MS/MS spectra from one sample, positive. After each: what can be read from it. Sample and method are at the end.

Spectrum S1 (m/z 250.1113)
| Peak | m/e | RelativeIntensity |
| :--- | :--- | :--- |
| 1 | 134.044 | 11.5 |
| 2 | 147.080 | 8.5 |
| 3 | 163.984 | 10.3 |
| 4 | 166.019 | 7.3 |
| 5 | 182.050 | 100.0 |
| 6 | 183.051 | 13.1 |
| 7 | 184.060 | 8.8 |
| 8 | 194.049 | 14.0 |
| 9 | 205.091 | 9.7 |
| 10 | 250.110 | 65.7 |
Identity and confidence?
Likely formula C11H15N5S ([M+H]+, ion C11H16N5S+). A better scan would help confirm this. It comes off at 244 s.
Peaks: 166.019 C5H4N5S+; 182.050 C6H8N5S+; 194.049 C7H8N5S+; 250.110 C11H16N5S+ precursor
Candidates for C11H15N5S [M+H]+, with the chance of each: N-(3-methylbut-2-enyl)-2-methylsulfanyl-7H-purin-6-amine, CSc1nc(NCC=C(C)C)c2[nH]cnc2n1 17%; something else 83%

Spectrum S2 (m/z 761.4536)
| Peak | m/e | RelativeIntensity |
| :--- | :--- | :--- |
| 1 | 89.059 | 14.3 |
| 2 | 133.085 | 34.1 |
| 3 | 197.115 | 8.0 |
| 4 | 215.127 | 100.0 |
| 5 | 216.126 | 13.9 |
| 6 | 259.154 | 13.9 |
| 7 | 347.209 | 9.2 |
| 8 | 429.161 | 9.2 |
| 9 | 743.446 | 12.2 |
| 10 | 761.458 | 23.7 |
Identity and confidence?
Likely formula C35H68O17 ([M+H]+, ion C35H69O17+). A better scan would help confirm this. It comes off at 244 s.
Peaks: 89.059 C4H9O2+; 133.085 C6H13O3+; 215.127 C11H19O4+; 259.154 C13H23O5+; 429.161 C16H29O13+; 761.458 C35H69O17+ precursor
Candidates for C35H68O17 [M+H]+, with the chance of each: O=C(O)CCCCCCCC(=O)OCCOCCOCCOCCOCCOCCOCCOCCOCCOCCOCCOCCOCCO (in silico) 15%; something else 85%

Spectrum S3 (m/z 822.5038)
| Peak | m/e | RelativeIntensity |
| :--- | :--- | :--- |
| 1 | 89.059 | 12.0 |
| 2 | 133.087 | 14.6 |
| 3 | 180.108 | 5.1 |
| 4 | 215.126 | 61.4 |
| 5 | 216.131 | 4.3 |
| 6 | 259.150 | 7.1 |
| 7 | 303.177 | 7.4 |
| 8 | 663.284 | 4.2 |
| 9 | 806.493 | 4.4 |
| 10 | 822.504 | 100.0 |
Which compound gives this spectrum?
Tentative composition C37H76NO18+. A better scan would help confirm this. It comes off at 246 s.

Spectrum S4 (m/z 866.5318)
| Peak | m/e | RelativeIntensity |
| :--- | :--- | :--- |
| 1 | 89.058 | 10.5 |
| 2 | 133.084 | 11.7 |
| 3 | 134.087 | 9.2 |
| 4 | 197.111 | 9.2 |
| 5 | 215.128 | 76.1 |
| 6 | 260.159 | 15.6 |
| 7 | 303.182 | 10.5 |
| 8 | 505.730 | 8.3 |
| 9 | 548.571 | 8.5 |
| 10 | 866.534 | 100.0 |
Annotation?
Likely formula C39H76O19 ([M+NH4]+, ion C39H80NO19+). A better scan would help confirm this. It comes off at 246 s.
Peaks: 215.128 C11H19O4+; 303.182 C18H25NO3+•; 866.534 C39H80NO19+ precursor
Candidates for C39H76O19 [M+NH4]+, with the chance of each: O=C(O)CCCCCCCC(=O)OCCOCCOCCOCCOCCOCCOCCOCCOCCOCCOCCOCCOCCOCCOCCO (in silico) 17%; something else 83%

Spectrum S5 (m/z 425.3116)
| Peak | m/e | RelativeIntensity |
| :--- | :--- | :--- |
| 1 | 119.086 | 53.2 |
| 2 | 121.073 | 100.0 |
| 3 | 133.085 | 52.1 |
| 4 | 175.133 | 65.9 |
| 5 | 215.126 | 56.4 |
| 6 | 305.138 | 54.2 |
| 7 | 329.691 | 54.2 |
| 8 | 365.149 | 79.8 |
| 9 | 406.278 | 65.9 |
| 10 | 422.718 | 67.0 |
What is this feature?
Tentative composition C21H45O8+. A better scan would help confirm this. It comes off at 246 s.

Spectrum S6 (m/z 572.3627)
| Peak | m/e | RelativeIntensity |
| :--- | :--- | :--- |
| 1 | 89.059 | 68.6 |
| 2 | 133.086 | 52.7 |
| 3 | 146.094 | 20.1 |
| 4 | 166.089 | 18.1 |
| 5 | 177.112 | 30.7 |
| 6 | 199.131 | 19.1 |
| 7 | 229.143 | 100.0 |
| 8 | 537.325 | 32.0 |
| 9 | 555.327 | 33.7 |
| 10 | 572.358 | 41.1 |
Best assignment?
Tentative composition C26H54NO12+. A better scan would help confirm this. It comes off at 247 s.
Peaks: 89.059 C4H9O2+; 133.086 C6H13O3+; 177.112 C8H17O4+; 229.143 C12H21O4+; 537.325 C26H49O11+; 572.358 C26H54NO12+ precursor

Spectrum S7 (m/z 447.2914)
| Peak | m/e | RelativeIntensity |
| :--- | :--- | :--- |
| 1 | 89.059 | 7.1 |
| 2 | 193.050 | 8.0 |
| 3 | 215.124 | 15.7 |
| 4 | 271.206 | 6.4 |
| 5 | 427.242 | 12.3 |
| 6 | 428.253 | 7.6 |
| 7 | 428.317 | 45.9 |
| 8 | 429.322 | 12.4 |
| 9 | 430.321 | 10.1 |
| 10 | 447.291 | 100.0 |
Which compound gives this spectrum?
Tentative composition C21H44NaO8+. Another ion of the same compound would help confirm this. It comes off at 247 s.

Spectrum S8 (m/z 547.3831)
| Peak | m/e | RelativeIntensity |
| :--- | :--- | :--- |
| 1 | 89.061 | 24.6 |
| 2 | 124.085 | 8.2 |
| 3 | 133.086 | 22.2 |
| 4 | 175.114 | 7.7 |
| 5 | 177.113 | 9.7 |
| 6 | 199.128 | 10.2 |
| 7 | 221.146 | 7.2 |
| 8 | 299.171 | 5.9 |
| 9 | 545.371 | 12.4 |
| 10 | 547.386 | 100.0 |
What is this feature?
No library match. No formula scored well. Fragments with one fitting formula: 133.086 C6H13O3+. Often a marker: 133.086 (polyethylene glycol unit); isomers are possible. It comes off at 247 s.

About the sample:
Organism or sample type: Homo sapiens
Mass spectrometer: maXis
Study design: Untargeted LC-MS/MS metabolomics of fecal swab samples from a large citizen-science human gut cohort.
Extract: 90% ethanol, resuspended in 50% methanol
Material: feces
Clinical group: unhealthy (not otherwise specified)
Data set: AmericanGut3K dataset
